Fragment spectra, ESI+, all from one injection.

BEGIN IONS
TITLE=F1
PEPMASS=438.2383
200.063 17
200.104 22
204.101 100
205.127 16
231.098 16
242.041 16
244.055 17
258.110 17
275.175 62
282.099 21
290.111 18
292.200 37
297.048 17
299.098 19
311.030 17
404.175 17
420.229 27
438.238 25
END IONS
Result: [M+H]+ of C25H31N3O4; a weak lead is Dicoumaroyl Spermidine, O=C(C=Cc1ccc(O)cc1)NCCCCNCCCNC(=O)C=Cc1ccc(O)cc1 or something close to it. RT = 3.2 min

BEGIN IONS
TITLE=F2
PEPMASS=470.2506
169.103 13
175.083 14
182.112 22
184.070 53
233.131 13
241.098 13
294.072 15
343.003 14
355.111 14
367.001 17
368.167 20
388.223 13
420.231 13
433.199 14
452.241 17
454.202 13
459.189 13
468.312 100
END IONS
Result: Losses from the precursor: H2O to 452.241. RT = 3.3 min

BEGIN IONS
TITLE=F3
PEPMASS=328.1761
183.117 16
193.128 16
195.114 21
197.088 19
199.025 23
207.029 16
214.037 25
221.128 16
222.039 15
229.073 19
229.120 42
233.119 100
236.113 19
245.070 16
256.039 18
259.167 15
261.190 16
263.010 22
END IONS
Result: Best ion formula, uncertain: C16H26NO6+. This scan alone may not settle the call. Much of the strong signal is not assigned to this ion. RT = 3.4 min

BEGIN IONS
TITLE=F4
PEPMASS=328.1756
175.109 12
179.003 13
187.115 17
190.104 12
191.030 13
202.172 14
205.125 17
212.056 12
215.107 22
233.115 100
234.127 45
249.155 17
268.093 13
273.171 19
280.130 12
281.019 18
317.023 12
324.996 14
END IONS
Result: Best ion formula, uncertain: C16H26NO6+. This scan alone may not settle the call. RT = 3.4 min

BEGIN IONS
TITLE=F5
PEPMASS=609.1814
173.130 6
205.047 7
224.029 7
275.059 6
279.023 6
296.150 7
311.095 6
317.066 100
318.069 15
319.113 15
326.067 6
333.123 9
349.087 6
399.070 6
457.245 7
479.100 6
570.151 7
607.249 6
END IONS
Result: The ion is C28H33O15+. This scan alone may not settle the call. Estimated probability 0.95. RT = 3.4 min.
Annotated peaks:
- 399.070: C20H15O9+
- 317.066: C16H13O7+

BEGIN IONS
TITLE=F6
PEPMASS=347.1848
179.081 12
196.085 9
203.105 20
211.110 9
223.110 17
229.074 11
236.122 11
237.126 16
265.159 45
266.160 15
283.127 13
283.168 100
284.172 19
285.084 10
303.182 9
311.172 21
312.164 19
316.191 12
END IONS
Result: Likely formula C20H26O5 ([M+H]+, ion C20H27O5+). RT = 3.7 min

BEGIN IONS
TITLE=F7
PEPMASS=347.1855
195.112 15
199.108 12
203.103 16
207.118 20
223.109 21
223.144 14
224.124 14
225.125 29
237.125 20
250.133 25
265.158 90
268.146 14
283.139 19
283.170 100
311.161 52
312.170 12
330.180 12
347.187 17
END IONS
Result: The ion is C20H27O5+. RT = 3.7 min

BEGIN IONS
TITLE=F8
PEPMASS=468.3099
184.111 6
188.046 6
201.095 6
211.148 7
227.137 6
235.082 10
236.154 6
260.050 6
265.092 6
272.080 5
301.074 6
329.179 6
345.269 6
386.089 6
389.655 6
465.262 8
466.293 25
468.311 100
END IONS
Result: Best ion formula, uncertain: C29H42NO4+. RT = 3.9 min

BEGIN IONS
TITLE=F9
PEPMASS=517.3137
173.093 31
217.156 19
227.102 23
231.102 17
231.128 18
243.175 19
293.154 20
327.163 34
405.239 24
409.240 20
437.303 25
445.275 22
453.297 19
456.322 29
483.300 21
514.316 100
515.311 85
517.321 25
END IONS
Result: Best ion formula, uncertain: C30H45O7+. This scan alone may not settle the call. Much of the strong signal is not assigned to this ion. RT = 4.0 min

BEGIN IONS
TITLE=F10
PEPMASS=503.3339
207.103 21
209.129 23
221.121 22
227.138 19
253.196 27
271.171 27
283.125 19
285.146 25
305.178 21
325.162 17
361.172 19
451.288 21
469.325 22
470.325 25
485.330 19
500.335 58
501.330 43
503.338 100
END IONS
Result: Best ion formula, uncertain: C30H47O6+. This scan alone may not settle the call. Much of the strong signal is not assigned to this ion. RT = 4.0 min

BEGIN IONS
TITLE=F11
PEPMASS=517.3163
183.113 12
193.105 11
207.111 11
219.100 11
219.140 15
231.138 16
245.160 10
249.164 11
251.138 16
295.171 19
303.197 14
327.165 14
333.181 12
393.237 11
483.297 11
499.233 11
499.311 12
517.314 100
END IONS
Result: The ion is C30H45O7+. This scan alone may not settle the call. RT = 4.0 min

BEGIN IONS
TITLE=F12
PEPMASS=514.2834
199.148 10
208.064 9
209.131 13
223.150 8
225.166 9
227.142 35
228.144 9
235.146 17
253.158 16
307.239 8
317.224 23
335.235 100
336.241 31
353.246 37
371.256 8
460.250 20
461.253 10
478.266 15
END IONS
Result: [M+H]+ of C26H43NO7S; best candidate, uncertain: 7-oxo-taurodeoxycholate, CC(CCC(=O)NCCS(=O)(=O)O)C1CCC2C3C(=O)CC4CC(O)CCC4(C)C3CC(O)C12C. Class: Steroids and steroid derivatives. Estimated probability 0.68. RT = 4.1 min.
Candidates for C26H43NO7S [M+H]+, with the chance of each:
- 7-oxo-taurodeoxycholate, CC(CCC(=O)NCCS(=O)(=O)O)C1CCC2C3C(=O)CC4CC(O)CCC4(C)C3CC(O)C12C, p=0.68
- other, p=0.32
Annotated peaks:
- 460.250: C26H38NO4S+ (loss of 3 H2O)
- 371.256: C24H35O3+
- 353.246: C24H33O2+
- 335.235: C24H31O+
- 253.158: C18H21O+
- 227.142: C16H19O+
- 208.064: C7H14NO4S+
- 199.148: C15H19+

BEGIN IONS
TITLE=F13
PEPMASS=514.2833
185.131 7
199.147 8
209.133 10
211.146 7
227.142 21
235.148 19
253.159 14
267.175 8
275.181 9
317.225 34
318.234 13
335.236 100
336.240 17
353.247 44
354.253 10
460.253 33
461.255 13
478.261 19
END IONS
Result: [M+H]+ of C26H43NO7S; best candidate, uncertain: 7-oxo-taurodeoxycholate, CC(CCC(=O)NCCS(=O)(=O)O)C1CCC2C3C(=O)CC4CC(O)CCC4(C)C3CC(O)C12C. Class: Steroids and steroid derivatives. Estimated probability 0.68. RT = 4.1 min.
Candidates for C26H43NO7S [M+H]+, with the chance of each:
- 7-oxo-taurodeoxycholate, CC(CCC(=O)NCCS(=O)(=O)O)C1CCC2C3C(=O)CC4CC(O)CCC4(C)C3CC(O)C12C, p=0.68
- other, p=0.32
Annotated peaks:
- 478.261: C26H40NO5S+ (loss of 2 H2O)
- 460.253: C26H38NO4S+ (loss of 3 H2O)
- 353.247: C24H33O2+
- 335.236: C24H31O+
- 318.234: C24H30+•
- 317.225: C24H29+
- 267.175: C19H23O+
- 253.159: C18H21O+
- 235.148: C18H19+
- 227.142: C16H19O+
- 209.133: C16H17+
- 199.147: C15H19+

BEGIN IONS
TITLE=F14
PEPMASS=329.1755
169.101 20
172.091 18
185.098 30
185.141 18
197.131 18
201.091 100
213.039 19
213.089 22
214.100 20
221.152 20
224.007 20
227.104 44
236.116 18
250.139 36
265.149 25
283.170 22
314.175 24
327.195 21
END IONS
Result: The ion is C20H25O4+. This scan alone may not settle the call. Much of the strong signal is not assigned to this ion. RT = 4.2 min

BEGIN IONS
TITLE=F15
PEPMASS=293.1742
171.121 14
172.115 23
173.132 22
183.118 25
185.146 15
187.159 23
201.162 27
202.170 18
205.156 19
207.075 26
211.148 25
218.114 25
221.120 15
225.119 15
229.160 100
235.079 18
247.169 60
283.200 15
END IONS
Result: The ion is C17H25O4+. Much of the strong signal is not assigned to this ion. RT = 4.3 min

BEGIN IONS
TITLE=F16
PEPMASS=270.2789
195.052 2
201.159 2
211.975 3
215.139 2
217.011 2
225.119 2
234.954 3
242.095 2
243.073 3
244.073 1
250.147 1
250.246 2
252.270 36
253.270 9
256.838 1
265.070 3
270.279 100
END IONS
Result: Best ion formula, uncertain: C17H36NO+. This scan alone may not settle the call. RT = 4.3 min

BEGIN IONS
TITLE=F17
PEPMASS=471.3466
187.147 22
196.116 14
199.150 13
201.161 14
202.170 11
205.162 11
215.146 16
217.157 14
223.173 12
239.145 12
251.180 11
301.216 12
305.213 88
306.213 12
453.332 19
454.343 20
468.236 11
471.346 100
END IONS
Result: The ion is C30H47O4+. RT = 4.4 min

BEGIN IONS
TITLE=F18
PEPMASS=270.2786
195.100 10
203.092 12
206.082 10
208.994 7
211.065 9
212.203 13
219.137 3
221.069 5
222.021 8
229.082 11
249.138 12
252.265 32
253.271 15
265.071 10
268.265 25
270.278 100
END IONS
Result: Best ion formula, uncertain: C17H36NO+. This scan alone may not settle the call. RT = 4.4 min

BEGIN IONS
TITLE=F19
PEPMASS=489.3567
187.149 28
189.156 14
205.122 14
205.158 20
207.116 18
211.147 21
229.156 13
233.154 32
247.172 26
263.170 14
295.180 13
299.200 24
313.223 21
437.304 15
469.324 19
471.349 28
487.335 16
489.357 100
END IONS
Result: The ion is C30H49O5+. RT = 4.5 min

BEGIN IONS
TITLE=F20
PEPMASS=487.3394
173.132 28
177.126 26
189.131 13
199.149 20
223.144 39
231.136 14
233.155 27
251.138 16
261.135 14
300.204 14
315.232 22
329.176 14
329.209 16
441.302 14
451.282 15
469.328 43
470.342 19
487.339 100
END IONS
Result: Best ion formula, uncertain: C30H47O5+. This scan alone may not settle the call. RT = 4.5 min

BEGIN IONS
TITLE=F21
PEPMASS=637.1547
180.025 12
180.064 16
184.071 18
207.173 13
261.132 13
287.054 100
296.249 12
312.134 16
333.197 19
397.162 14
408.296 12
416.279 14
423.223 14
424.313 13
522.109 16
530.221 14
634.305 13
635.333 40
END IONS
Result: Best ion formula, uncertain: C32H29O14+. This scan alone may not settle the call. RT = 4.6 min

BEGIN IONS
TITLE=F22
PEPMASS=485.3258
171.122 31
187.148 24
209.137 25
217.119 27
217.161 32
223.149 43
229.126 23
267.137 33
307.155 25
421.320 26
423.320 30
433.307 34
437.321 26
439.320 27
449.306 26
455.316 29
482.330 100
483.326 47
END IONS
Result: Best ion formula, uncertain: C30H45O5+. Much of the strong signal is not assigned to this ion. RT = 4.7 min

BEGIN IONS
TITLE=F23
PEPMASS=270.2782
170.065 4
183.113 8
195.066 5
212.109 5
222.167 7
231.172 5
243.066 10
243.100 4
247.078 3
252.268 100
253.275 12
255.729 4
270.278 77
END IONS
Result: Best ion formula, uncertain: C17H36NO+. Estimated probability 0.86. RT = 4.7 min.
Annotated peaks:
- 270.278: C17H36NO+ (precursor)
- 252.268: C17H34N+ (loss of H2O)

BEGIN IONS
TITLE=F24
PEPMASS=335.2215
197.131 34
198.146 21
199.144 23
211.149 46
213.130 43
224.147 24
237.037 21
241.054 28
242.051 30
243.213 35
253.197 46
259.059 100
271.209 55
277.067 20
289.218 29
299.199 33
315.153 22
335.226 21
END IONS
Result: The ion is C20H31O4+. Much of the strong signal is not assigned to this ion. RT = 4.8 min

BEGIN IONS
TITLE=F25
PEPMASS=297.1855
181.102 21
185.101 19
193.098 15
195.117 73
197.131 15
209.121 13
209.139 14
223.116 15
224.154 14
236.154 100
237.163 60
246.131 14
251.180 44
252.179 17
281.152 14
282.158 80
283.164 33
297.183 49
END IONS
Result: Losses from the precursor: CH2O2 to 251.180, C2H4O2 to 237.163. RT = 4.8 min

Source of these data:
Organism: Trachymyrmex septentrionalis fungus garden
Instrument: maXis
Run details: method: C18 reversed phase, ESI, maXis Q-TOF; extract: dichloromethane/methanol; material: fungus garden
Project: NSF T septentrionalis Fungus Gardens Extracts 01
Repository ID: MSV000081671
